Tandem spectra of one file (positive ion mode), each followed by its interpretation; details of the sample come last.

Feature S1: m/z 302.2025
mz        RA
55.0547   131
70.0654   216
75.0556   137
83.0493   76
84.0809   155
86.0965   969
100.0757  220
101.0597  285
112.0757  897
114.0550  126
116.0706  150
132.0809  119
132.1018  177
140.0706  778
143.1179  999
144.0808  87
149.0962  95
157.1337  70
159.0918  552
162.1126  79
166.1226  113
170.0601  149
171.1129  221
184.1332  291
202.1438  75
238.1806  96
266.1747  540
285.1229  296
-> Small ions: 86.0965 C5H12N+, 84.0809 C5H10N+, 75.0556 C2H7N2O+, 70.0654 C4H8N+, 55.0547 C4H7+. No confident formula. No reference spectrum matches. Observed at 2.1 min.

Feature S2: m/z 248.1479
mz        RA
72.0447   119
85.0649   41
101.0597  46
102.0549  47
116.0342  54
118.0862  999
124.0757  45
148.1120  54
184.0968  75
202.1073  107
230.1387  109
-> Likely CCOC(=O)CCNC(=O)C(O)C(C)(C)CO (C11H21NO5, [M+H]+). Likely class: Carboxylic acids and derivatives. Estimated probability 0.74. Observed at 2.1 min.
Peak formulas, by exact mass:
  72.0447: C3H6NO+
  85.0649: C5H9O+
  101.0597: C5H9O2+
  102.0549: C4H8NO2+
  116.0342: C4H6NO3+
  118.0862: C5H12NO2+
  124.0757: C7H10NO+
  148.1120: C10H14N+
  184.0968: C9H14NO3+
  202.1073: C9H16NO4+
  230.1387: C11H20NO4+
Chance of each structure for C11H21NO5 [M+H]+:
  CCOC(=O)CCNC(=O)C(O)C(C)(C)CO (0.74)
  none of these (0.26)

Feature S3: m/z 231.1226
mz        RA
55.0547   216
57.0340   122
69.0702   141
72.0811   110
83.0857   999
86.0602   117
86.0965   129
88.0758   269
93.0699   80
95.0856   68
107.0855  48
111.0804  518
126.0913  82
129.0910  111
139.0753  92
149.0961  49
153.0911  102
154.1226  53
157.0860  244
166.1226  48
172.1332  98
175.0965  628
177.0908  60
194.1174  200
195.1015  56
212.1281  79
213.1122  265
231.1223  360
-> Losses from the precursor: H2O to 213.1122, C6H10O5 to 69.0702. Small ions: 95.0856 C7H11+, 93.0699 C7H9+, 88.0758 C4H10NO+, 86.0965 C5H12N+, 86.0602 C4H8NO+, 83.0857 C6H11+, 72.0811 C4H10N+, 69.0702 C5H9+, 57.0340 C3H5O+, 55.0547 C4H7+. No confident formula. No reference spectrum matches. Observed at 2.1 min.

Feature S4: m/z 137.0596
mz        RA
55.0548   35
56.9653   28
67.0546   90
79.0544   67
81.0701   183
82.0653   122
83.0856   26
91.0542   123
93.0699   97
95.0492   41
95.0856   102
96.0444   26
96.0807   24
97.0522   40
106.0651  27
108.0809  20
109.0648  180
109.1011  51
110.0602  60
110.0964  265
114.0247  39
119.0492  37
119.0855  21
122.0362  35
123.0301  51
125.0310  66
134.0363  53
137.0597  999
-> The ion is C8H9O2+. Observed at 2.1 min.

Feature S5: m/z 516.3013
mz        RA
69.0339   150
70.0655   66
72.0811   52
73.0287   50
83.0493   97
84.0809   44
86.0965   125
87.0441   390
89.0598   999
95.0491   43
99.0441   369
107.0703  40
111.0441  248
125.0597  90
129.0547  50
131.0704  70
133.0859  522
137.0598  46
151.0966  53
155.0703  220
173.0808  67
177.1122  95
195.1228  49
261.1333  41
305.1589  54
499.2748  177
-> Ion formula probably C22H46NO12+. Estimated probability 0.69. Observed at 2.2 min.
Peak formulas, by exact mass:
  69.0339: C4H5O+
  73.0287: C3H5O2+
  83.0493: C5H7O+
  87.0441: C4H7O2+
  89.0598: C4H9O2+
  95.0491: C6H7O+
  99.0441: C5H7O2+
  107.0703: C4H11O3+
  111.0441: C6H7O2+
  125.0597: C7H9O2+
  129.0547: C6H9O3+
  131.0704: C6H11O3+
  137.0598: C8H9O2+
  151.0966: C6H15O4+
  155.0703: C8H11O3+
  173.0808: C8H13O4+
  177.1122: C8H17O4+
  195.1228: C8H19O5+
  261.1333: C12H21O6+
  499.2748: C22H43O12+
Chance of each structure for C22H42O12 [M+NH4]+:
  OCCOCCOCCOCCOC1COC2C(OCCOCCOCCOCCO)COC12 (0.28)
  O=C(CCCCC(=O)OCCOCCOCCOCCO)OCCOCCOCCOCCO (0.06)
  OCCOCCOCCOCCOCCOC1COC2C(OCCOCCOCCO)COC12 (in silico) (0.03)
  none of these (0.63)

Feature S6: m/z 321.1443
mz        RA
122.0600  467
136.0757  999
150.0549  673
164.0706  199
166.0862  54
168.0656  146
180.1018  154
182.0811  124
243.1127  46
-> Ion formula probably C16H21N2O5+. This spectrum alone may not be enough to confirm it. Estimated probability 0.73. Observed at 2.2 min.
Peak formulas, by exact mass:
  122.0600: C7H8NO+
  136.0757: C8H10NO+
  150.0549: C8H8NO2+
  164.0706: C9H10NO2+
  166.0862: C9H12NO2+
  168.0656: C8H10NO3+
  180.1018: C10H14NO2+
  182.0811: C9H12NO3+
  243.1127: C14H15N2O2+

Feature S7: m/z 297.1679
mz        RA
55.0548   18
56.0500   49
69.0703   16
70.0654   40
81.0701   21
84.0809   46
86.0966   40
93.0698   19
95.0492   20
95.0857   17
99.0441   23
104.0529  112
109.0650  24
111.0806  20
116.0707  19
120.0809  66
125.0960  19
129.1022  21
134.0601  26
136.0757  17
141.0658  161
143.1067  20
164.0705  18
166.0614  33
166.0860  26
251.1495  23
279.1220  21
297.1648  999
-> Small ions: 120.0809 C8H10N+, 116.0707 C5H10NO2+, 95.0857 C7H11+, 93.0698 C7H9+, 86.0966 C5H12N+, 84.0809 C5H10N+, 81.0701 C6H9+, 70.0654 C4H8N+, 69.0703 C5H9+, 56.0500 C3H6N+, 55.0548 C4H7+. No confident formula. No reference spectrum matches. Observed at 2.1 min.

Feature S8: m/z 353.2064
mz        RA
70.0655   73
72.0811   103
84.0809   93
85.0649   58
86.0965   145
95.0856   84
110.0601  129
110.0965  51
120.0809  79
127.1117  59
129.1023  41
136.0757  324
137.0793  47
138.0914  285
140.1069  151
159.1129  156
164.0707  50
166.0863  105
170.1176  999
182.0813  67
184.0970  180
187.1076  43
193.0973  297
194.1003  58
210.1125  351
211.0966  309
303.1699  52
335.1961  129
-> Losses from the precursor: H2O to 335.1961. Tentative formulas, best first: C18H29N2O5+, score 0.90. If right, neutral C18H28N2O5, [M+H]+. If C18H29N2O5+: assigned ions: 335.1961 C18H27N2O4+, 303.1699 C17H23N2O3+, 211.0966 C11H15O4+, 210.1125 C11H16NO3+, 193.0973 C10H13N2O2+, 187.1076 C8H15N2O3+, 184.0970 C9H14NO3+, 182.0813 C9H12NO3+, 170.1176 C9H16NO2+, 166.0863 C9H12NO2+, 164.0707 C9H10NO2+, 159.1129 C7H15N2O2+, 140.1069 C8H14NO+, 138.0914 C8H12NO+, 136.0757 C8H10NO+, 129.1023 C6H13N2O+, 127.1117 C8H15O+, 120.0809 C8H10N+, 110.0965 C7H12N+, 110.0601 C6H8NO+, 95.0856 C7H11+, 86.0965 C5H12N+, 85.0649 C5H9O+, 84.0809 C5H10N+, 72.0811 C4H10N+, 70.0655 C4H8N+. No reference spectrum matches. Observed at 2.1 min.

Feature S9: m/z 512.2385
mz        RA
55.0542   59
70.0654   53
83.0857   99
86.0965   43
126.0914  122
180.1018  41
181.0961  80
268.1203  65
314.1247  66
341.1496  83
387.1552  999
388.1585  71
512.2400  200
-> Small ions: 83.0857 C6H11+, 70.0654 C4H8N+, 55.0542 C4H7+. No confident formula. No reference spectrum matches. Observed at 2.2 min.

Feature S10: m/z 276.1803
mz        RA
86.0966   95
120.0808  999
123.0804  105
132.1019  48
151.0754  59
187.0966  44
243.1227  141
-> The ion is C13H26NO5+. A better scan would help confirm this. Estimated probability 0.96. Observed at 2.1 min.
Peak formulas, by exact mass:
  123.0804: C8H11O+
  151.0754: C9H11O2+
  187.0966: C9H15O4+

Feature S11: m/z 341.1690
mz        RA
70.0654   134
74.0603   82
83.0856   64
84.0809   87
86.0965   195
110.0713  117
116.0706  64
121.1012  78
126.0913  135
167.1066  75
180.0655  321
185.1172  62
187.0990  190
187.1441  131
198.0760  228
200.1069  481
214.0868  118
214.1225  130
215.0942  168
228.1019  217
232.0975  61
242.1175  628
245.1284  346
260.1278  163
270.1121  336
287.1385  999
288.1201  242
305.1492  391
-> Likely formula C16H24N2O6 ([M+H]+, ion C16H25N2O6+). Estimated probability 0.76. Observed at 2.2 min.
Peak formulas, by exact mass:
  70.0654: C4H8N+
  74.0603: C3H8NO+
  83.0856: C6H11+
  84.0809: C5H10N+
  86.0965: C5H12N+
  116.0706: C5H10NO2+
  126.0913: C7H12NO+
  167.1066: C10H15O2+
  180.0655: C9H10NO3+
  185.1172: C10H17O3+
  187.0990: C12H13NO+•
  187.1441: C9H19N2O2+
  198.0760: C9H12NO4+
  200.1069: C13H14NO+
  214.0868: C13H12NO2+
  214.1225: C14H16NO+
  215.0942: C13H13NO2+•
  228.1019: C14H14NO2+
  232.0975: C13H14NO3+
  242.1175: C15H16NO2+
  245.1284: C14H17N2O2+
  260.1278: C15H18NO3+
  270.1121: C16H16NO3+
  287.1385: C16H19N2O3+
  305.1492: C16H21N2O4+

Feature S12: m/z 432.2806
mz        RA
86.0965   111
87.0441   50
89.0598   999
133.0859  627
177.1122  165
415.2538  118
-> Likely Nonaethylene glycol, OCCOCCOCCOCCOCCOCCOCCOCCOCCO (C18H38O10, [M+NH4]+). Estimated probability 0.87. Observed at 2.1 min.
Peak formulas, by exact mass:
  87.0441: C4H7O2+
  89.0598: C4H9O2+
  177.1122: C8H17O4+
  415.2538: C18H39O10+
Chance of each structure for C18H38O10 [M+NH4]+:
  Nonaethylene glycol, OCCOCCOCCOCCOCCOCCOCCOCCOCCO (0.87)
  none of these (0.13)

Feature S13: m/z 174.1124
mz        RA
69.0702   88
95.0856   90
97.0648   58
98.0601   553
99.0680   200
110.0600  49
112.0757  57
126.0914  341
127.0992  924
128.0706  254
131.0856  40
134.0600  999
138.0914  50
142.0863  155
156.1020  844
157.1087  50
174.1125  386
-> Likely formula C8H15NO3 ([M+H]+, ion C8H16NO3+). Estimated probability 0.87. Observed at 2.2 min.
Peak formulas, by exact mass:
  69.0702: C5H9+
  95.0856: C7H11+
  97.0648: C6H9O+
  98.0601: C5H8NO+
  110.0600: C6H8NO+
  112.0757: C6H10NO+
  126.0914: C7H12NO+
  128.0706: C6H10NO2+
  138.0914: C8H12NO+
  142.0863: C7H12NO2+
  156.1020: C8H14NO2+
  174.1125: precursor

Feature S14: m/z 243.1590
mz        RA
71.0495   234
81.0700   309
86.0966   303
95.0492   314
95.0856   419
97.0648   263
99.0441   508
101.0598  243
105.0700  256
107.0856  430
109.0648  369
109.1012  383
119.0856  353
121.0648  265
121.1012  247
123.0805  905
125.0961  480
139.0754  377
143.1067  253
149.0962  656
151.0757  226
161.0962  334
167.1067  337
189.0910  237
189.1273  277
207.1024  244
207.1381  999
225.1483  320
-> Losses from the precursor: H2O to 225.1483, 2 H2O to 207.1381, 3 H2O to 189.1273. Small ions: 109.1012 C8H13+, 107.0856 C8H11+, 95.0856 C7H11+, 86.0966 C5H12N+, 81.0700 C6H9+, 71.0495 C4H7O+. No confident formula. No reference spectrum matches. Observed at 2.1 min.

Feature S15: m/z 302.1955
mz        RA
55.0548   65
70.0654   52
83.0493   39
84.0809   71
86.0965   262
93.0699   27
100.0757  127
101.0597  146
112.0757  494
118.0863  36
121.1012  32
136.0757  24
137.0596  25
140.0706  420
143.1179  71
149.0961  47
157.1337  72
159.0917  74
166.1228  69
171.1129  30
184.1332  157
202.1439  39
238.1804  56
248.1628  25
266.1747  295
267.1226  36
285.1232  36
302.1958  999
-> Likely formula C15H27NO5 ([M+H]+, ion C15H28NO5+). Estimated probability 0.88. Observed at 2.2 min.
Peak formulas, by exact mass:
  55.0548: C4H7+
  70.0654: C4H8N+
  83.0493: C5H7O+
  84.0809: C5H10N+
  86.0965: C5H12N+
  93.0699: C7H9+
  100.0757: C5H10NO+
  101.0597: C5H9O2+
  112.0757: C6H10NO+
  118.0863: C5H12NO2+
  136.0757: C8H10NO+
  137.0596: C8H9O2+
  140.0706: C7H10NO2+
  149.0961: C10H13O+
  166.1228: C10H16NO+
  184.1332: C10H18NO2+
  202.1439: C10H20NO3+
  238.1804: C14H24NO2+
  266.1747: C15H24NO3+
  302.1958: precursor

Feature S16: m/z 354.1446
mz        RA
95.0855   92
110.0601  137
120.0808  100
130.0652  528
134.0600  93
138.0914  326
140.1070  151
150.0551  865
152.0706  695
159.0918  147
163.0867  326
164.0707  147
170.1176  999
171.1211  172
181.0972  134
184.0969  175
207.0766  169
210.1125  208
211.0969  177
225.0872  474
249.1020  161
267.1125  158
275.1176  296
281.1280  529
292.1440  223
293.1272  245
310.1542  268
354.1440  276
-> Likely formula C19H19N3O4 ([M+H]+, ion C19H20N3O4+). Estimated probability 0.90. Observed at 2.1 min.
Peak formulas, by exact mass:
  95.0855: C7H11+
  110.0601: C6H8NO+
  120.0808: C8H10N+
  130.0652: C9H8N+
  134.0600: C8H8NO+
  138.0914: C8H12NO+
  140.1070: C8H14NO+
  150.0551: C8H8NO2+
  152.0706: C8H10NO2+
  159.0918: C10H11N2+
  163.0867: C9H11N2O+
  164.0707: C9H10NO2+
  181.0972: C9H13N2O2+
  184.0969: C9H14NO3+
  207.0766: C10H11N2O3+
  210.1125: C11H16NO3+
  211.0969: C11H15O4+
  225.0872: C10H13N2O4+
  249.1020: C16H13N2O+
  267.1125: C16H15N2O2+
  275.1176: C18H15N2O+
  281.1280: C17H17N2O2+
  292.1440: C18H18N3O+
  293.1272: C18H17N2O2+
  310.1542: C18H20N3O2+
  354.1440: precursor
Chance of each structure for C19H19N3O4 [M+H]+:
  Cc1ncc(CO)c(C2NC(C(=O)O)Cc3c2[nH]c2ccccc32)c1O (0.16)
  Cc1ncc(CO)c(C=NC(Cc2c[nH]c3ccccc23)C(=O)O)c1O (0.10)
  O=C(O)C1=CC(=CC=NC(Cc2c[nH]c3ccccc23)C(=O)O)CCN1 (0.04)
  none of these (0.70)

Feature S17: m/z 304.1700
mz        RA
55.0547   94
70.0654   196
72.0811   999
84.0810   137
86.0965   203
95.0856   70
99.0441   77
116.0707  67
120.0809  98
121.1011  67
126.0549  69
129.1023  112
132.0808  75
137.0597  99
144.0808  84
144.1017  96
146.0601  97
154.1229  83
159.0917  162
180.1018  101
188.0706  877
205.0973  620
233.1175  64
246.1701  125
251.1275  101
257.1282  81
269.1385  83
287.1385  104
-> Small ions: 144.0808 C10H10N+, 132.0808 C9H10N+, 120.0809 C8H10N+, 116.0707 C5H10NO2+, 95.0856 C7H11+, 86.0965 C5H12N+, 84.0810 C5H10N+, 72.0811 C4H10N+, 70.0654 C4H8N+, 55.0547 C4H7+. No confident formula. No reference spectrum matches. Observed at 2.0 min.

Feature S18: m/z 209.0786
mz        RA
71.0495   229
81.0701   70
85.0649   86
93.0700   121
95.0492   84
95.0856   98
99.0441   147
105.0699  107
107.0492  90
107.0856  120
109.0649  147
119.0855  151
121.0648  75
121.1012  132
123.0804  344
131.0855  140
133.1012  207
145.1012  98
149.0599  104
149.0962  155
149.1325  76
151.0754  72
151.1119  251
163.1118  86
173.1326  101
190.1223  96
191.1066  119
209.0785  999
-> Small ions: 107.0856 C8H11+, 95.0856 C7H11+, 93.0700 C7H9+, 81.0701 C6H9+. No confident formula. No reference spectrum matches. Observed at 2.0 min.

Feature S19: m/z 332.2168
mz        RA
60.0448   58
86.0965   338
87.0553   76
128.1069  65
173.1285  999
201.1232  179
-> [M+H]+ of C15H29N3O5; a weak lead is Ser-Ile-Leu, CCC(C)C(NC(=O)C(N)CO)C(=O)NC(CC(C)C)C(=O)O or something close to it. Estimated probability 0.51. Observed at 2.2 min.
Peak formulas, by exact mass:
  60.0448: C2H6NO+
  86.0965: C5H12N+
  87.0553: C3H7N2O+
  128.1069: C7H14NO+
  173.1285: C8H17N2O2+
  201.1232: C9H17N2O3+
Chance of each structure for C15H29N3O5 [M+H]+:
  Ser-Ile-Ile, CCC(C)C(NC(=O)C(NC(=O)C(N)CO)C(C)CC)C(=O)O (0.16)
  Ser-Ile-Leu, CCC(C)C(NC(=O)C(N)CO)C(=O)NC(CC(C)C)C(=O)O (0.10)
  Ser-Leu-Leu, CC(C)CC(NC(=O)C(CC(C)C)NC(=O)C(N)CO)C(=O)O (0.04)
  Ser-Leu-Ile, CCC(C)C(NC(=O)C(CC(C)C)NC(=O)C(N)CO)C(=O)O (0.04)
  none of these (0.66)

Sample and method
Organism or sample type: Homo sapiens
Acquired on: Q Exactive
Run details: material: feces; method: C18 positive ESI, Q Exactive; clinical group: healthy; extract: ethanol-water (9:1)
Dataset: Amerindians UrbanizationGradient
MassIVE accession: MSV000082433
